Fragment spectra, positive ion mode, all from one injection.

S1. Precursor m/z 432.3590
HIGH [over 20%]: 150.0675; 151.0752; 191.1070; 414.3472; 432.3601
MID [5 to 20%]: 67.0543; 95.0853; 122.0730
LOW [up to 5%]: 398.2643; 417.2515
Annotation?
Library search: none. Tentative formulas, best first: C26H46N3O2+ 0.58. The first would be C26H45N3O2 as [M+H]+. Under C26H46N3O2+: fragments: 414.3472 C26H44N3O+, 191.1070 C12H15O2+, 151.0752 C9H11O2+, 95.0853 C7H11+, 67.0543 C5H7+. Observed at 9.1 min.

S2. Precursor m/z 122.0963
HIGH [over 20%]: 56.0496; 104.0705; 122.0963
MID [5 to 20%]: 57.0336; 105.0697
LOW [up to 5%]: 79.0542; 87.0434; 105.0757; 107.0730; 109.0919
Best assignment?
The ion is C8H12N+. Observed at 9.1 min.

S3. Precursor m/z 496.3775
HIGH [over 20%]: 496.3776 [C32H50NO3+ precursor]
MID [5 to 20%]: 67.0543 [C5H7+]; 81.0698 [C6H9+]; 95.0853 [C7H11+]; 202.1230 [C13H16NO+]; 228.1367; 300.2310 [C20H30NO+]; 372.2514; 452.3145 [C29H42NO3+]; 481.3507
Identity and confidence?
Ion formula probably C32H50NO3+. (p = 0.67). Observed at 9.3 min.

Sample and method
Sample origin: Mus musculus
Acquired on: Q Exactive
Extract: 70% methanol
Genotype: heterozygous Baat knockout
Material: feces
Project: BAAT knockout mouse metabolome
